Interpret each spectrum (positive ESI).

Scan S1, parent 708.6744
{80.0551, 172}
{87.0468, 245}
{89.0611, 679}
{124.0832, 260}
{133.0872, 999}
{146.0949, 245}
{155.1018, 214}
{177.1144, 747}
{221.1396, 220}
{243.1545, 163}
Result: No annotation. Eluted at 4.2 min.

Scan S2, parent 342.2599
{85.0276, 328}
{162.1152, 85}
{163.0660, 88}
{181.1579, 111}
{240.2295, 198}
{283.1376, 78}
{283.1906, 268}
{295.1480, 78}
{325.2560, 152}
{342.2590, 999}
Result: Unknown. Eluted at 4.7 min.

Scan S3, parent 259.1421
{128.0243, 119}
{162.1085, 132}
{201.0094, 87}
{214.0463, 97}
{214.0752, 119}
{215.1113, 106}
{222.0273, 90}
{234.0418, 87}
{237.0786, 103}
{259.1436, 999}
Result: Tentative composition C13H20N2NaO2+. This ion alone may not settle the call. Eluted at 3.0 min.

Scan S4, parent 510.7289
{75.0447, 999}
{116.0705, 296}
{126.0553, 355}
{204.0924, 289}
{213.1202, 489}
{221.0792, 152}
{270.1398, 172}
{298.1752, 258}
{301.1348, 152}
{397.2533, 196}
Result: Low-mass fragments fit 116.0705 C5H10NO2+, 75.0447 C3H7O2+. Eluted at 2.4 min.

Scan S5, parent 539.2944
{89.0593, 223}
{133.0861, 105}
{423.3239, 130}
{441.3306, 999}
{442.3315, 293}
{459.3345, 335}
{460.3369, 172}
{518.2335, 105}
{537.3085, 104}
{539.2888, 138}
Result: Neutral losses: SO3 to 459.3345. Low-mass fragments fit 89.0593 C4H9O2+. Eluted at 4.6 min.

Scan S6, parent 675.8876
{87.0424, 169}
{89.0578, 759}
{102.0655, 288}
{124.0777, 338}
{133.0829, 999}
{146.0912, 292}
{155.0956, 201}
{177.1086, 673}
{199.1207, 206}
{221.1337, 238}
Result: Low-mass fragments fit 146.0912 C5H12N3O2+, 102.0655 C3H8N3O+. Eluted at 4.4 min.

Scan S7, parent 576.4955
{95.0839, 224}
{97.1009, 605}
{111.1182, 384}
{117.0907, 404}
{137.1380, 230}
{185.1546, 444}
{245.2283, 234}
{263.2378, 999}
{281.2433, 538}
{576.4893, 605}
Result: Low-mass fragments fit 97.1009 C7H13+. Eluted at 8.8 min.

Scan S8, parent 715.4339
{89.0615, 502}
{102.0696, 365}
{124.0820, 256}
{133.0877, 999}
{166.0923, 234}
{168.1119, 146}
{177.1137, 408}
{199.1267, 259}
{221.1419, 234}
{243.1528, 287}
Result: No confident match or formula. Eluted at 4.2 min.

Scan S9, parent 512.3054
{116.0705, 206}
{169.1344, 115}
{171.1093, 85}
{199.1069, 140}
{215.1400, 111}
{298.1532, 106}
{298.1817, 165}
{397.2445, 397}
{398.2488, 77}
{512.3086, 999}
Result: Low-mass fragments fit 169.1344 C9H17N2O+, 116.0705 C5H10NO2+. Eluted at 2.4 min.

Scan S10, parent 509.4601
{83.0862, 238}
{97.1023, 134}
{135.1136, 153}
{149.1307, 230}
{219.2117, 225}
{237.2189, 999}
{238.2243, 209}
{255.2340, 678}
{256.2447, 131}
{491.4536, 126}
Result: Ion formula C32H61O4+; adduct and structure open. A better scan would help confirm this. Eluted at 7.0 min.

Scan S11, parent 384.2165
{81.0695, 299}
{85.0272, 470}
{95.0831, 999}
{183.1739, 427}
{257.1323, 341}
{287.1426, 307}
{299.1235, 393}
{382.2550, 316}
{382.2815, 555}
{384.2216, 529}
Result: Low-mass fragments fit 81.0695 C6H9+. Eluted at 4.9 min.

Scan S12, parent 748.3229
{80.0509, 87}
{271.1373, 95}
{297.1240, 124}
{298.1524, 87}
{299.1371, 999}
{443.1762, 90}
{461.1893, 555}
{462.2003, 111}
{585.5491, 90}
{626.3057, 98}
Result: Tentative composition C39H47N4O11+. The selected precursor is its M+1 isotope peak. Estimated probability 0.53. Eluted at 4.8 min.

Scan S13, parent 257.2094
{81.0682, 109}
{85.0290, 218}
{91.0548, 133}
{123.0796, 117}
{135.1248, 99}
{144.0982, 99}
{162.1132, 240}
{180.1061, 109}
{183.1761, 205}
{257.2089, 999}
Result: Tentative composition C15H29O3+. A better scan would help confirm this. Eluted at 5.6 min.

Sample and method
Organism: Homo sapiens
Acquired on: impact
Sample metadata: method: C18 reverse phase, ESI positive, Maxis Impact HD; clinical group: healthy; extract: ethanol-water (9:1); material: feces; time: day 2
Data set: Malawi Legume Study
Accession: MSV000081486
